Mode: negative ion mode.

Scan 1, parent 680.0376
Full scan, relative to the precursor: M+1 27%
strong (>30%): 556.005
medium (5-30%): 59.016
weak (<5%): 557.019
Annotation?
Ranked ion formulas (unconfirmed): C26H18NO21- (score 0.11, explains 83%); C19H23NO24P- (score 0.11, explains 83%). Eluted at 582 s.

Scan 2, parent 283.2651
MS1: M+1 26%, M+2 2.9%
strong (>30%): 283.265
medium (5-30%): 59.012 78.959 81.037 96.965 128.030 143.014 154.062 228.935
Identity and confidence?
The ion is C18H35O2-. This scan alone may not settle the call. Eluted at 582 s.

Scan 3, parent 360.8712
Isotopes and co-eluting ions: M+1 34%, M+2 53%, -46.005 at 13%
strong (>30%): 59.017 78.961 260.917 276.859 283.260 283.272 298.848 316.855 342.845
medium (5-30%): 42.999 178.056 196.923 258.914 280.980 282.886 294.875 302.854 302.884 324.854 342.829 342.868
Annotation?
Reads as inorganic or metal-containing ion. (p = 0.65). Eluted at 582 s.

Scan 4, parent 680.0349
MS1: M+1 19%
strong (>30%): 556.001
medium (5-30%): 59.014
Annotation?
By mass alone: 59.014 C2H3O2-. Ranked ion formulas (unconfirmed): C19H23NO24P- (score 0.44, explains 88%). Eluted at 584 s.

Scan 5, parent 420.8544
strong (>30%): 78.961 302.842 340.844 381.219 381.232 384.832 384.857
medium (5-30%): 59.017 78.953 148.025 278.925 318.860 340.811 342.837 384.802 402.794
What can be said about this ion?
Reads as inorganic or metal-containing ion. (p = 0.65). Eluted at 585 s.

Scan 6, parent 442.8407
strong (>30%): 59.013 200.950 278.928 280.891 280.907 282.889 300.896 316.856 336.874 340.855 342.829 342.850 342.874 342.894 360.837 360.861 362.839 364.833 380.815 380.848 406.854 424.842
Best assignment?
Reads as inorganic or metal-containing ion. (p = 0.65). Eluted at 585 s.

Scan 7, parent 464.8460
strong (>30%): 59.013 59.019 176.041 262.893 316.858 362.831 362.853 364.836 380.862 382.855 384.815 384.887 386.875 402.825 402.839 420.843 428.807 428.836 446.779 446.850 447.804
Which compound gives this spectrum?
Reads as inorganic or metal-containing ion. (p = 0.65). Eluted at 585 s.

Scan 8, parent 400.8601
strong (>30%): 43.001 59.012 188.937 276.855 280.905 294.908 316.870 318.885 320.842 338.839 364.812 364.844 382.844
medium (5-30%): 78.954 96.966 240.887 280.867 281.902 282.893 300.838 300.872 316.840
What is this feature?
Reads as inorganic or metal-containing ion. (p = 0.65) The spectrum may be mixed. Eluted at 587 s.

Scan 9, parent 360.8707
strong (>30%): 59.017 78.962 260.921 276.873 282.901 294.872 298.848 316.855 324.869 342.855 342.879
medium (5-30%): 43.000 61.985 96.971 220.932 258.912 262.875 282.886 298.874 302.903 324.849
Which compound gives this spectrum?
Reads as inorganic or metal-containing ion. (p = 0.65). Eluted at 587 s.

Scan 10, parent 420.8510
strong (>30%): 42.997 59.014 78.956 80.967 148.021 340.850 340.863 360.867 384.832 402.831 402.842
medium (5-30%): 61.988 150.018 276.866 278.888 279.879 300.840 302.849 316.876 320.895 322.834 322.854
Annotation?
Precursor loses H2O to 402.842. By mass alone: 59.014 C2H3O2-. The spectrum may be mixed. Eluted at 587 s.

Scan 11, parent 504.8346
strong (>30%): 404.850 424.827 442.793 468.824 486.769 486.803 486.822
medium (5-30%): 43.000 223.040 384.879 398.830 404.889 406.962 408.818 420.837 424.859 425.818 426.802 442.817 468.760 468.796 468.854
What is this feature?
Reads as inorganic or metal-containing ion. (p = 0.65) The spectrum may be mixed. Eluted at 588 s.

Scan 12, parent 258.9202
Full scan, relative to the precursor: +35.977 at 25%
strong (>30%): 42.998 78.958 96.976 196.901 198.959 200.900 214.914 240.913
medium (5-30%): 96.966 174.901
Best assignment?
Reads as inorganic or metal-containing ion. (p = 0.80). Eluted at 589 s.

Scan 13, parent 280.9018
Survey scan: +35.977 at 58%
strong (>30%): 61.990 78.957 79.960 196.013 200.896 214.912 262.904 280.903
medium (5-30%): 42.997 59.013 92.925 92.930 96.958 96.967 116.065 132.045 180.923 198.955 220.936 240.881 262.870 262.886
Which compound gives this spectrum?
Reads as inorganic or metal-containing ion. (p = 0.65). Eluted at 593 s.

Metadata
Species: Homo sapiens
Mass spectrometer: ABI Sciex 6600 TripleTOF
Genotype: wild type
Material: Cultured cells
Strain: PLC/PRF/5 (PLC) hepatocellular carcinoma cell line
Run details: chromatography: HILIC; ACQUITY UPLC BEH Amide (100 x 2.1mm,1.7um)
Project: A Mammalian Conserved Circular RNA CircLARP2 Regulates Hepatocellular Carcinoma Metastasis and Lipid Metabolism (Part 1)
